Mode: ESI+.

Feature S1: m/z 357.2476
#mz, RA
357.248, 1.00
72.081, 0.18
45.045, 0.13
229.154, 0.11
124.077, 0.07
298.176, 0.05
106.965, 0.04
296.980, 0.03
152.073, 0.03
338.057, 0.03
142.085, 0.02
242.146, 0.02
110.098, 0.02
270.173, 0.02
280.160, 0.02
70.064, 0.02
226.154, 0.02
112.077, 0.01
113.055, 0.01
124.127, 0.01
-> Mass differences fit C3H9N to 298.176. Low-mass fragments fit 112.077 C6H10NO+, 72.081 C4H10N+, 70.064 C4H8N+.

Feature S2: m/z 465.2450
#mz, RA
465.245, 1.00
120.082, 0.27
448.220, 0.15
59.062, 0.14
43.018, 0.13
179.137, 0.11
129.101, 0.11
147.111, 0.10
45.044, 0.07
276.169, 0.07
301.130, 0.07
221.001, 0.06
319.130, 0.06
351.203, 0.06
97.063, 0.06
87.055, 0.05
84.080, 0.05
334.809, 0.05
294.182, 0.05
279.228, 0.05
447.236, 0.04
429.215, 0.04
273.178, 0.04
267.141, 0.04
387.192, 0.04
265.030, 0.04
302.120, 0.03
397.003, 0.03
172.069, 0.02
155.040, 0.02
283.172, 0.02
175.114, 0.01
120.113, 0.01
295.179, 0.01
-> Mass differences fit NH3 to 448.220, H2O to 447.236. Low-mass fragments fit 87.055 C3H7N2O+, 84.080 C5H10N+, 43.018 C2H3O+. Possible markers: 84.080 (lysine or pipecolate immonium).

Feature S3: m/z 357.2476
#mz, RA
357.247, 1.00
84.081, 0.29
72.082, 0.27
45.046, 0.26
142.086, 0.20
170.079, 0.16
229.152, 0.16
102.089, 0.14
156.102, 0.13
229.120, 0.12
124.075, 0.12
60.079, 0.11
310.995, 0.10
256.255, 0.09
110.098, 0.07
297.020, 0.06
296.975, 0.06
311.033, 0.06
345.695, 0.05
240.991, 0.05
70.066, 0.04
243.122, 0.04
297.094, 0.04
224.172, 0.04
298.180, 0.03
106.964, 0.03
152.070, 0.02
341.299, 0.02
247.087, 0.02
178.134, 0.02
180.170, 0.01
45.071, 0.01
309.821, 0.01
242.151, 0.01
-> Low-mass fragments fit 110.098 C7H12N+, 84.081 C5H10N+, 72.082 C4H10N+, 70.066 C4H8N+, 60.079 C3H10N+. Possible markers: 84.081 (lysine or pipecolate immonium), 70.066 (proline immonium). Candidate ion formulas, none certain: C17H33N4O4+ (score 0.13, explains 68%).

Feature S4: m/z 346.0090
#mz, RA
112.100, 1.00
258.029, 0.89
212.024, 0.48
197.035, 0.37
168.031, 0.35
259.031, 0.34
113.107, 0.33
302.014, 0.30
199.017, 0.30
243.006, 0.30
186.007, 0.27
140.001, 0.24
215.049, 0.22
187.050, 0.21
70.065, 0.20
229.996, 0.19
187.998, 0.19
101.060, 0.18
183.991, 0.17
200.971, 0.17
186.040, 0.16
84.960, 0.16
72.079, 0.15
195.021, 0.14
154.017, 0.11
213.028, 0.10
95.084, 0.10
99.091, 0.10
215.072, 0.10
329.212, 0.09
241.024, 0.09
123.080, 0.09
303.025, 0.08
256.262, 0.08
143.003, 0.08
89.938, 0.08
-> Low-mass fragments fit 113.107 C6H13N2+, 99.091 C5H11N2+, 72.079 C4H10N+, 70.065 C4H8N+. Possible markers: 70.065 (proline immonium).

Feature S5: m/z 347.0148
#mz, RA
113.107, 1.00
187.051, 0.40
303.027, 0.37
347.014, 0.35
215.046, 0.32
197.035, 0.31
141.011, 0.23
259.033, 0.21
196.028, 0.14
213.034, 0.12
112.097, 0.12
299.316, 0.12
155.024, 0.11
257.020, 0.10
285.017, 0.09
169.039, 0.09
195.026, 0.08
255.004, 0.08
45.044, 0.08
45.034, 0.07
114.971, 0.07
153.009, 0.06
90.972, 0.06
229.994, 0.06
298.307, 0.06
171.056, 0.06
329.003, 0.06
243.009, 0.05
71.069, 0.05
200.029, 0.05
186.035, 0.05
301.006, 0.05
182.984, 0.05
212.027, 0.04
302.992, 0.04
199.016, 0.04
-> Mass differences fit CO2 to 303.027. Low-mass fragments fit 113.107 C6H13N2+, 45.034 C2H5O+.

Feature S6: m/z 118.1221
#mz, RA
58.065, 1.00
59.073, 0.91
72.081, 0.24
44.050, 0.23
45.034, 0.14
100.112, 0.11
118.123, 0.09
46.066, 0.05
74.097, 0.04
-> Likely N,N-Diethylethanolamine, CCN(CC)CCO (C6H15NO, [M+H]+).
Structure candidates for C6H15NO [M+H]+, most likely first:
N,N-Diethylethanolamine, CCN(CC)CCO: 0.80
not listed: 0.20
Peak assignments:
118.123: C6H16NO+ (precursor)
100.112: C6H14N+ (loss of H2O)
74.097: C4H12N+ (loss of C2H4O)
72.081: C4H10N+ (loss of C2H6O)
58.065: C3H8N+ (loss of C3H8O)
46.066: C2H8N+ (loss of C4H8O)
45.034: C2H5O+ (loss of C4H11N)
44.050: C2H6N+ (loss of C4H10O)

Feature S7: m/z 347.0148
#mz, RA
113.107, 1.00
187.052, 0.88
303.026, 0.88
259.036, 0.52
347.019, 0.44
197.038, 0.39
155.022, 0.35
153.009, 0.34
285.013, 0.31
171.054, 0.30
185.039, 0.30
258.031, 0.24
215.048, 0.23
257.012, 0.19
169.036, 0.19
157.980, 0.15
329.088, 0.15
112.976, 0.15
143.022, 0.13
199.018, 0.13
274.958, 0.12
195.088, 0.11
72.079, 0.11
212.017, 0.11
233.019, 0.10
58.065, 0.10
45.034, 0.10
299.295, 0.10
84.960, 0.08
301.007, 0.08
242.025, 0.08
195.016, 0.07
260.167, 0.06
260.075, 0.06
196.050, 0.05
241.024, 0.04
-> Mass differences fit CO2 to 303.026. Low-mass fragments fit 113.107 C6H13N2+, 58.065 C3H8N+, 45.034 C2H5O+.

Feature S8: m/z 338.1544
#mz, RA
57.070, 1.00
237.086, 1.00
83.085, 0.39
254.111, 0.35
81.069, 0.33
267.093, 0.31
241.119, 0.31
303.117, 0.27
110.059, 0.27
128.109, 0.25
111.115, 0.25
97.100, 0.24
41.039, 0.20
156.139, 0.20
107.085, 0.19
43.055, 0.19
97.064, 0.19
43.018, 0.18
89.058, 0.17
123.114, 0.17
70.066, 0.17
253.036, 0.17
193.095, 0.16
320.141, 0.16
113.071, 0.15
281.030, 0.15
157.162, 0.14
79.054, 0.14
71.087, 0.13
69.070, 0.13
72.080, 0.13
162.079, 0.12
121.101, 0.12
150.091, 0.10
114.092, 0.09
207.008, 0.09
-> Mass differences fit H2O + NH3 to 303.117. Low-mass fragments fit 128.109 C7H14NO+, 113.071 C5H9N2O+, 97.100 C7H13+, 89.058 C4H9O2+, 83.085 C6H11+, 72.080 C4H10N+, 71.087 C5H11+, 70.066 C4H8N+, 69.070 C5H9+, 57.070 C4H9+, 43.055 C3H7+, 43.018 C2H3O+, 41.039 C3H5+. Possible markers: 89.058 (polyethylene glycol unit), 70.066 (proline immonium).

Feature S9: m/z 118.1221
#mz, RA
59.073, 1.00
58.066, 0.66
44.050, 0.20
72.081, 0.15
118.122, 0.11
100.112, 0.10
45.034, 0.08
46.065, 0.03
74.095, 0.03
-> Likely N,N-Diethylethanolamine, CCN(CC)CCO (C6H15NO, [M+H]+).
Structure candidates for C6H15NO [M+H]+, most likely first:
N,N-Diethylethanolamine, CCN(CC)CCO: 0.80
not listed: 0.20
Peak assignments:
118.122: C6H16NO+ (precursor)
100.112: C6H14N+ (loss of H2O)
72.081: C4H10N+ (loss of C2H6O)
58.066: C3H8N+ (loss of C3H8O)
45.034: C2H5O+ (loss of C4H11N)
44.050: C2H6N+ (loss of C4H10O)

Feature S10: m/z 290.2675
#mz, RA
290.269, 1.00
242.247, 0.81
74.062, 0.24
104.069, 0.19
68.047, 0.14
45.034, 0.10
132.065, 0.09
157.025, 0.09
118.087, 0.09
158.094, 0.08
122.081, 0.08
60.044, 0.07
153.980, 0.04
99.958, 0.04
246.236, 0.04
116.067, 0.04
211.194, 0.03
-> Ion formula probably C16H36NO3+.
Peak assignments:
290.269: C16H36NO3+ (precursor)
242.247: C15H32NO+ (loss of CH4O2)
122.081: C4H12NO3+
118.087: C5H12NO2+
104.069: C4H10NO2+
60.044: C2H6NO+
45.034: C2H5O+

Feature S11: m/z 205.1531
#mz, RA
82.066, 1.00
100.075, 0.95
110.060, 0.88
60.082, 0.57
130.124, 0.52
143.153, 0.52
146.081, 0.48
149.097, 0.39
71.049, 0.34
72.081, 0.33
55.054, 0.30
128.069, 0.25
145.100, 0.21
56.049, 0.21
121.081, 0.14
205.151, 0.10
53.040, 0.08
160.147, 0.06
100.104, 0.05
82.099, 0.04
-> Ion formula probably C9H21N2O3+.
Peak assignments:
146.081: C6H12NO3+ (loss of C3H9N)
143.153: C8H19N2+ (loss of CH2O3)
128.069: C6H10NO2+ (loss of C3H11NO)
110.060: C6H8NO+ (loss of C3H13NO2)
100.075: C5H10NO+
82.066: C5H8N+
72.081: C4H10N+
71.049: C4H7O+
60.082: C3H10N+
56.049: C3H6N+
55.054: C4H7+
53.040: C4H5+

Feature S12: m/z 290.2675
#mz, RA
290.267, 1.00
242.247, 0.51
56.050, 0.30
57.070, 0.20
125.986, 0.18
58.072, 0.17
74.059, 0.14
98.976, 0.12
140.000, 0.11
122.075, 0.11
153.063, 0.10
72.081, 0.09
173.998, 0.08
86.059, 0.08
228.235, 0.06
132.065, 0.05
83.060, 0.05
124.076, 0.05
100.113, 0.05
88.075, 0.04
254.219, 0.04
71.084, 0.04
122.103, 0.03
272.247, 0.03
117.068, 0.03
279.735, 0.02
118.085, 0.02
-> Ion formula probably C16H36NO3+.
Structure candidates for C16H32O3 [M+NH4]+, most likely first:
16-hydroxypalmitic acid, O=C(O)CCCCCCCCCCCCCCCO: 0.10
not listed: 0.90
Peak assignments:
290.267: C16H36NO3+ (precursor)
242.247: C15H32NO+ (loss of CH4O2)
100.113: C6H14N+
88.075: C4H10NO+
86.059: C4H8NO+
74.059: C3H8NO+
72.081: C4H10N+
71.084: C5H11+
57.070: C4H9+
56.050: C3H6N+

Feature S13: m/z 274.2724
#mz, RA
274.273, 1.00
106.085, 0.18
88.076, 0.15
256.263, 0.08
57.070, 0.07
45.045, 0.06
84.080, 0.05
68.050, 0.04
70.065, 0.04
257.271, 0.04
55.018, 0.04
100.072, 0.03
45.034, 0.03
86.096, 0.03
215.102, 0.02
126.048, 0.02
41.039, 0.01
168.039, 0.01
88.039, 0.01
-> Likely Lauryldiethanolamine, CCCCCCCCCCCCN(CCO)CCO or a close isomer (C16H35NO2, [M+H]+). Class: Organonitrogen compounds.
Structure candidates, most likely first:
Lauryldiethanolamine, CCCCCCCCCCCCN(CCO)CCO as [M+H]+: 0.87
Palmitic acid, CCCCCCCCCCCCCCCC(=O)O as [M+NH4]+: 0.03
not listed: 0.10
Peak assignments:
274.273: C16H36NO2+ (precursor)
256.263: C16H34NO+ (loss of H2O)
106.085: C4H12NO2+
88.076: C4H10NO+
86.096: C5H12N+
84.080: C5H10N+
70.065: C4H8N+
68.050: C4H6N+
57.070: C4H9+
55.018: C3H3O+
45.034: C2H5O+
41.039: C3H5+

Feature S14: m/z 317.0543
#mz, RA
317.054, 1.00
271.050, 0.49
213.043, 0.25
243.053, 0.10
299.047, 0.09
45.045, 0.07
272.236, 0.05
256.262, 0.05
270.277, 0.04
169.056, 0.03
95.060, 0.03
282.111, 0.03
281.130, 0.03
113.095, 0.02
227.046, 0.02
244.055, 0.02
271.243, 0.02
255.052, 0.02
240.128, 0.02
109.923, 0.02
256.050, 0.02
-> Mass differences fit H2O to 299.047, CH2O2 to 271.050, C2H2O3 to 243.053. Candidate ion formulas, none certain: C10H13N4O6S+ (score 0.45, explains 69%); C12H15Cl2N4O2+ (score 0.08, explains 69%).

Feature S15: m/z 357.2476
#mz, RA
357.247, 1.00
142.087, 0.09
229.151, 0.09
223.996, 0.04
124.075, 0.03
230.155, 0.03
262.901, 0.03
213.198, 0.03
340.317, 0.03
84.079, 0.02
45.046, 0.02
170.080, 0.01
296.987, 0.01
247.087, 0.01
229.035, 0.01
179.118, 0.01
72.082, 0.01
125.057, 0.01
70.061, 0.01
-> Low-mass fragments fit 142.087 C7H12NO2+, 72.082 C4H10N+.

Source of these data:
Species: Homo sapiens
Mass spectrometer: 6545 Q-TOF LC/MS
Study: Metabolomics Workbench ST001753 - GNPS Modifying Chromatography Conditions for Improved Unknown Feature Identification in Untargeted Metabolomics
Tags: GNPS
